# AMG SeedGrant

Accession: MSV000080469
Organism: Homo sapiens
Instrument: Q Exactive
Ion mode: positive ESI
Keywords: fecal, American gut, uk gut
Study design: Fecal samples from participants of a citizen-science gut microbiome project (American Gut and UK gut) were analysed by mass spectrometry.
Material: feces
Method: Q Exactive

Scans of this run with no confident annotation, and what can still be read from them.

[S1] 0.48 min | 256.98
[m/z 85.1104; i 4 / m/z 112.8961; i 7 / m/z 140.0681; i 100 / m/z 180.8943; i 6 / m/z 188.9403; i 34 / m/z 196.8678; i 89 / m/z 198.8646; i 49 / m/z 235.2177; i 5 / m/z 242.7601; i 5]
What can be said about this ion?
Reads as inorganic or metal-containing ion. Estimated probability 0.80.

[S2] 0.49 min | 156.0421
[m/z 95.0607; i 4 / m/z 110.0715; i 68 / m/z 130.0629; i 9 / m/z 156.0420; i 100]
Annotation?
Unknown.

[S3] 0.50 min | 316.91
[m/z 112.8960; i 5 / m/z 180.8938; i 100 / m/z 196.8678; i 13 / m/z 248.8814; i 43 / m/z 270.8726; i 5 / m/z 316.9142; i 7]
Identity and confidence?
Reads as inorganic or metal-containing ion. Estimated probability 0.80.

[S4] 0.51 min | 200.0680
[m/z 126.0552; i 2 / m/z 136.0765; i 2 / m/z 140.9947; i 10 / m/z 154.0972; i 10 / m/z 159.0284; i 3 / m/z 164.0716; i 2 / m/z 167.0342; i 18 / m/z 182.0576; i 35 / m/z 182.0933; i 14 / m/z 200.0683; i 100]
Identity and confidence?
Small ions: 126.0552 C6H8NO2+.

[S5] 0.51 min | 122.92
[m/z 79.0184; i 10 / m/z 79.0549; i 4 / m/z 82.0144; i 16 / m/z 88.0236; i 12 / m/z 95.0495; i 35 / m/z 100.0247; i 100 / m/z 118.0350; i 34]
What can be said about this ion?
Not annotated.

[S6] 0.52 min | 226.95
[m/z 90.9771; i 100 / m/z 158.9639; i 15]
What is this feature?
Reads as salt cluster ion (C3HO4F3Na3+). Estimated probability 0.97.

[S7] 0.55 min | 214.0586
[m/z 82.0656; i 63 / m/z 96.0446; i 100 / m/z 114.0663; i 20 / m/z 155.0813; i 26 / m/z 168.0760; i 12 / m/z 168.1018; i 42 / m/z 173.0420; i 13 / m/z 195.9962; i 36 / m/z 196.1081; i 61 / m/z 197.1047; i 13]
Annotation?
Small ions: 114.0663 C4H8N3O+, 96.0446 C5H6NO+, 82.0656 C5H8N+.

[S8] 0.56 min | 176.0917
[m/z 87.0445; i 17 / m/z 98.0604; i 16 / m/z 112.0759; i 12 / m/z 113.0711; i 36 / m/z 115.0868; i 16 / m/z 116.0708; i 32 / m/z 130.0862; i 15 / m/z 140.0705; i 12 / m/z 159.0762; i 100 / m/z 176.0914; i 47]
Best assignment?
Small ions: 130.0862 C6H12NO2+, 116.0708 C5H10NO2+, 115.0868 C5H11N2O+, 113.0711 C5H9N2O+, 112.0759 C6H10NO+, 98.0604 C5H8NO+, 87.0445 C4H7O2+.

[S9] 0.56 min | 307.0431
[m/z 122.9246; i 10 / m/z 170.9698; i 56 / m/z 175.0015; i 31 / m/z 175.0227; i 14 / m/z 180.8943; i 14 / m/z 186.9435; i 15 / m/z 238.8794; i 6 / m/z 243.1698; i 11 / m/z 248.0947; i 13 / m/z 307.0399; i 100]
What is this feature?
Unassigned.

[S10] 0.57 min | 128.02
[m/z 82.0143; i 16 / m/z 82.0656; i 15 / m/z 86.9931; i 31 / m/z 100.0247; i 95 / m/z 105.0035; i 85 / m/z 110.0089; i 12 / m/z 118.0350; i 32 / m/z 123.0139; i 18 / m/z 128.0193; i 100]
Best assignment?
Reads as magnesium adduct ion (MgC3H6NO3+). Estimated probability 0.73.

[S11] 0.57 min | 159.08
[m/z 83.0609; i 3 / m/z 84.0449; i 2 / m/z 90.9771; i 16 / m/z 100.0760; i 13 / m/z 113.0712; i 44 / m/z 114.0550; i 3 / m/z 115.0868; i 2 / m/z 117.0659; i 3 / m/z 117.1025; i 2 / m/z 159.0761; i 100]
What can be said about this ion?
Unassigned.

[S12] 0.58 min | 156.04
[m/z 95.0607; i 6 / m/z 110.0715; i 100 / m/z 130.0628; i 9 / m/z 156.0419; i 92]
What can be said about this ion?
Unassigned.

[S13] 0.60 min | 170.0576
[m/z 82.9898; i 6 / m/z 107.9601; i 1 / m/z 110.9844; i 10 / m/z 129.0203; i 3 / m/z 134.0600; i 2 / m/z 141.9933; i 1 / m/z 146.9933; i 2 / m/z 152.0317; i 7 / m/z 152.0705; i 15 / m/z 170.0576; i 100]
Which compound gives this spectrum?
No annotation.

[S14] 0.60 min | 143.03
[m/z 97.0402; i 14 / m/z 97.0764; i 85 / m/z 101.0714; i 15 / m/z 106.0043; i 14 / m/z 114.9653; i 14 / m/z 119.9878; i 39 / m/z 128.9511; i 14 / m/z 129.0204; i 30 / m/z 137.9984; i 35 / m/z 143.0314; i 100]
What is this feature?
No confident match or formula.

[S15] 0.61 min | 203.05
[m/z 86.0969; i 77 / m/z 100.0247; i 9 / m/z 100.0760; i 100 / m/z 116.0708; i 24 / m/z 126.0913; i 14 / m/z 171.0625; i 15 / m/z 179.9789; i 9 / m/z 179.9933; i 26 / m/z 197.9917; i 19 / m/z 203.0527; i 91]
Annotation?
Small ions: 116.0708 C5H10NO2+, 100.0760 C5H10NO+.
